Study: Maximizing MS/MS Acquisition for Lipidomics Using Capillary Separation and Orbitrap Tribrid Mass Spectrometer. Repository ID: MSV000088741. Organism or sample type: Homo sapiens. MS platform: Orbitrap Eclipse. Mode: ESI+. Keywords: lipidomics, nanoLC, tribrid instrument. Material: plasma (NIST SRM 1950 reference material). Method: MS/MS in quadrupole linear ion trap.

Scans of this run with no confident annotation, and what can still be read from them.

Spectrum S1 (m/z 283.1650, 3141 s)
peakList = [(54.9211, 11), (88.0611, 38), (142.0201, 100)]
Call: Best ion formula, uncertain: C14H23N2O4+. A better scan would help confirm this. Much of the strong signal is not assigned to this ion.

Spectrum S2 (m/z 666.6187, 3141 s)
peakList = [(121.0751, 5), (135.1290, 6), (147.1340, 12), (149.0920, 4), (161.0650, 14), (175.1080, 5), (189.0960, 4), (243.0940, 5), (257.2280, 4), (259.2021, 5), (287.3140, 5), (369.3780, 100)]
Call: Ion formula C45H80NO2+; adduct and structure open. A better scan would help confirm this. Much of the strong signal is not assigned to this ion.

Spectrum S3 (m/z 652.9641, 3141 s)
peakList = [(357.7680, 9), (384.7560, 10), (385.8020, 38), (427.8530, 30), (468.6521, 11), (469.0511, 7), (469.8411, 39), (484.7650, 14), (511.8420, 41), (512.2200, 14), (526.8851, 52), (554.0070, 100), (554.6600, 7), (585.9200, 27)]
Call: Likely inorganic or metal-containing ion.

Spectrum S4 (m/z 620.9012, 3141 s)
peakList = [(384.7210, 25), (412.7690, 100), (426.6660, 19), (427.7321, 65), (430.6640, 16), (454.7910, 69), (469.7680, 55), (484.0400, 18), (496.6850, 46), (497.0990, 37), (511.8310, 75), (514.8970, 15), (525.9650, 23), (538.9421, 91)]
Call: Likely inorganic or metal-containing ion.

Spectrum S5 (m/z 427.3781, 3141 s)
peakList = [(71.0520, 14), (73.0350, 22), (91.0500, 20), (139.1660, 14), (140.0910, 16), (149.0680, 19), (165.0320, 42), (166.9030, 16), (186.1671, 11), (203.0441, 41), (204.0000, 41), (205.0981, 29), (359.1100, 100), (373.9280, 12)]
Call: Ion formula C26H51O4+; adduct and structure open. A better scan would help confirm this. Much of the strong signal is not assigned to this ion.

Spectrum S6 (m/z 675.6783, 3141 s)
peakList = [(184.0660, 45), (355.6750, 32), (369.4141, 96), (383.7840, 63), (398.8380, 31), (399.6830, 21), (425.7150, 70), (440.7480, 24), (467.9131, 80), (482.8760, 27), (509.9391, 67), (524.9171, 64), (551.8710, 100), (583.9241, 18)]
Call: Likely inorganic or metal-containing ion.

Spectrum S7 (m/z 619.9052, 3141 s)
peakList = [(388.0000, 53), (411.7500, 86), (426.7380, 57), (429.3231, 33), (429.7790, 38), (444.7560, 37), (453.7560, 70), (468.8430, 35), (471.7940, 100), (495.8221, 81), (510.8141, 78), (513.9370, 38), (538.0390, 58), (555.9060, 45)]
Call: Likely inorganic or metal-containing ion.

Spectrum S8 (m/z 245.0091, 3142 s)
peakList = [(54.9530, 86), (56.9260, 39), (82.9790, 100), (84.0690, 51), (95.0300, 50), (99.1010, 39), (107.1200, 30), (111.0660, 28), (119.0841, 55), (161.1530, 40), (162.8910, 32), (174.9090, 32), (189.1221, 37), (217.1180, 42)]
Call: No annotation.

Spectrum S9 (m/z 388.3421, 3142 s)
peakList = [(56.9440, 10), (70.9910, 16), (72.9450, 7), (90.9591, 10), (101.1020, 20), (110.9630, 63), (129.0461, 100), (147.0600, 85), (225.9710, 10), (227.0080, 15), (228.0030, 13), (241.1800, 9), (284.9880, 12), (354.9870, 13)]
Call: Best ion formula, uncertain: C22H46NO4+. Much of the strong signal is not assigned to this ion.

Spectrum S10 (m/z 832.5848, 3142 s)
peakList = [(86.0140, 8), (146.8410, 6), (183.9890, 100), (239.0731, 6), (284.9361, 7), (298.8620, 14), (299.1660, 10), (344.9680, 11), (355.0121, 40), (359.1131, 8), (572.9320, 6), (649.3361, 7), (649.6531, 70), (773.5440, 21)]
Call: Best ion formula, uncertain: C48H83NO8P+.

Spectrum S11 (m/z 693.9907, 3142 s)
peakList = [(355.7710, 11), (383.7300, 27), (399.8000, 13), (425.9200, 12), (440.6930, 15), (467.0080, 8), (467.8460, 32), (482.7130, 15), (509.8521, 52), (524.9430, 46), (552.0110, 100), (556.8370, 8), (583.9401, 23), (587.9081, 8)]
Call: Likely inorganic or metal-containing ion.

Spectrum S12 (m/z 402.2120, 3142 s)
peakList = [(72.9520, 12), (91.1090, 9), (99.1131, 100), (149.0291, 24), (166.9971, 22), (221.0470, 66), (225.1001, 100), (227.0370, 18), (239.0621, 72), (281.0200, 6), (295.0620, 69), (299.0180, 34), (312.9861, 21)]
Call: Likely siloxane background ion. A better scan would help confirm this.

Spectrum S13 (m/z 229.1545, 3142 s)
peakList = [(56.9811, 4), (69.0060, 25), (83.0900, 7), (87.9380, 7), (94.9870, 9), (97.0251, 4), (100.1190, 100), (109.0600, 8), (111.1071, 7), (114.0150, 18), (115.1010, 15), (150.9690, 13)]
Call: Best ion formula, uncertain: C11H21N2O3+. A better scan would help confirm this. Much of the strong signal is not assigned to this ion.

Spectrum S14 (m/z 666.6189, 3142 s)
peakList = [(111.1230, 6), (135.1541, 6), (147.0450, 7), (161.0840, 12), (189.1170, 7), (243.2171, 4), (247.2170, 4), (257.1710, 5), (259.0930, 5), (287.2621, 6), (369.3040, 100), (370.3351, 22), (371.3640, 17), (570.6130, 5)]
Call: Ion formula C45H80NO2+; adduct and structure open. A better scan would help confirm this.

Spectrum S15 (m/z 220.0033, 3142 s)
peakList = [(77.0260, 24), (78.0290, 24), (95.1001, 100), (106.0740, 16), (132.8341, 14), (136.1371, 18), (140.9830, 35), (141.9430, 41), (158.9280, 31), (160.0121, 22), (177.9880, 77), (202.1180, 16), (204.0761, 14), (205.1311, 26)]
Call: Not annotated.

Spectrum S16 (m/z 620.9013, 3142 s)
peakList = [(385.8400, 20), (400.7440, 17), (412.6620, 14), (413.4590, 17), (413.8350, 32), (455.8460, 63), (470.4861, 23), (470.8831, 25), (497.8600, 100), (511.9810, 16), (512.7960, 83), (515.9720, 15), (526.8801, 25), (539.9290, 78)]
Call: Likely inorganic or metal-containing ion.

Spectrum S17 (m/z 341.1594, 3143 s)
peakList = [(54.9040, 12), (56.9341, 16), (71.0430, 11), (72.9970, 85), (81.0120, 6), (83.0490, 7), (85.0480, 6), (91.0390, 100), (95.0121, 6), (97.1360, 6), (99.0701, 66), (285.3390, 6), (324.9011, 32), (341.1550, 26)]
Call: No confident match or formula.

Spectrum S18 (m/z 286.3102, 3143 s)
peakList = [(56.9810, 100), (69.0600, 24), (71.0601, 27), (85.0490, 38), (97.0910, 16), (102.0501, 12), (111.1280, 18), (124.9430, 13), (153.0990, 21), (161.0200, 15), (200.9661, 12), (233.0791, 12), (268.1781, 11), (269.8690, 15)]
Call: Best ion formula, uncertain: C18H40NO+. Much of the strong signal is not assigned to this ion.

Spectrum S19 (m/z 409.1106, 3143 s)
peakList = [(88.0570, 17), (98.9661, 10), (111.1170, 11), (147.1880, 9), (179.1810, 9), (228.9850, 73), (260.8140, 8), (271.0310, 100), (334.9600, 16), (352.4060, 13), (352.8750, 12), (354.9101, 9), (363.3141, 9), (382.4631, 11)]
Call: No annotation.

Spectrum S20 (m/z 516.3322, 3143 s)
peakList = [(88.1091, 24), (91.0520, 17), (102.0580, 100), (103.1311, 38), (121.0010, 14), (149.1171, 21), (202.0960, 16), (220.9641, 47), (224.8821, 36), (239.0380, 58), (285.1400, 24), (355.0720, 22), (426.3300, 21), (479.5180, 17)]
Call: Best ion formula, uncertain: C30H46NO6+. Much of the strong signal is not assigned to this ion.

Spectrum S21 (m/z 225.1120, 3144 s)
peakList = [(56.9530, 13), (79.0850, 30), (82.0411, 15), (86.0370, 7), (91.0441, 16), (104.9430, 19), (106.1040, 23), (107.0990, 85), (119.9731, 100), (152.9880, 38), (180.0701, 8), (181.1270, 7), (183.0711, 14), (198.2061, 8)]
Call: Ion formula C12H17O4+; adduct and structure open. A better scan would help confirm this. Much of the strong signal is not assigned to this ion.

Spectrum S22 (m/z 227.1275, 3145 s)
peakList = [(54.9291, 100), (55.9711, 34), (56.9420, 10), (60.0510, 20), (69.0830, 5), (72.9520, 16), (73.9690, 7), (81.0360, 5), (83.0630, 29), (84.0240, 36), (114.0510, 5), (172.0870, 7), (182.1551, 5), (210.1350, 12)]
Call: Ion formula C12H19O4+; adduct and structure open. A better scan would help confirm this. Much of the strong signal is not assigned to this ion.

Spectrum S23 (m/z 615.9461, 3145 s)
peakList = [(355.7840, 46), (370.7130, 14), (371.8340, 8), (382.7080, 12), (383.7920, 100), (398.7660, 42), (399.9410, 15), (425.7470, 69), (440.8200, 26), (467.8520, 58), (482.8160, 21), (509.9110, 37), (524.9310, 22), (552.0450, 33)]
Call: Likely inorganic or metal-containing ion.

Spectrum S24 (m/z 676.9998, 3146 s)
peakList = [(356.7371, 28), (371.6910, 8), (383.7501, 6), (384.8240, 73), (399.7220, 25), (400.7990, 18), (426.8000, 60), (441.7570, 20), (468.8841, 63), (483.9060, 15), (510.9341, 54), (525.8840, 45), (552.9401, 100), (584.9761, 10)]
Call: Likely inorganic or metal-containing ion.

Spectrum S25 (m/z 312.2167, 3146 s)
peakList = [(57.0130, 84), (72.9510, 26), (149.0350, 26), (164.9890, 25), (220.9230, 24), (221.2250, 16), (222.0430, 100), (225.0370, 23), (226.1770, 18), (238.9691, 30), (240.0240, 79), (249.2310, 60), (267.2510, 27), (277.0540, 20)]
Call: Best ion formula, uncertain: C17H30NO4+. A better scan would help confirm this. Much of the strong signal is not assigned to this ion.

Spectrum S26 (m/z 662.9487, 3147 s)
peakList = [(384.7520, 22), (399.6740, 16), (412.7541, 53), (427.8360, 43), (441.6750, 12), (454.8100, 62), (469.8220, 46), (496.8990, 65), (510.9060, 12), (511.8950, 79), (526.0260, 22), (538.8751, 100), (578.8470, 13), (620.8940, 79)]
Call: Likely inorganic or metal-containing ion.

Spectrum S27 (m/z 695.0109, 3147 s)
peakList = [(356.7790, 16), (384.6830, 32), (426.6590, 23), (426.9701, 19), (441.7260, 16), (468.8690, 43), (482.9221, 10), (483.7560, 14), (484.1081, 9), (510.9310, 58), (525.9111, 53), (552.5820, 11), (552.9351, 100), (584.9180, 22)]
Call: Likely inorganic or metal-containing ion.

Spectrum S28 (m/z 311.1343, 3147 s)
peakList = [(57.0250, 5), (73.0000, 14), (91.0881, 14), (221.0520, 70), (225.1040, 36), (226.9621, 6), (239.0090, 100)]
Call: Likely siloxane background ion. A better scan would help confirm this.

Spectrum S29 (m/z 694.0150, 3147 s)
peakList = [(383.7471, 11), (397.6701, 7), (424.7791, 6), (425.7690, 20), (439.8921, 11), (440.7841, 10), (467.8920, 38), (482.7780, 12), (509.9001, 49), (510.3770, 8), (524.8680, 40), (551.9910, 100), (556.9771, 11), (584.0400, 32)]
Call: Likely inorganic or metal-containing ion.
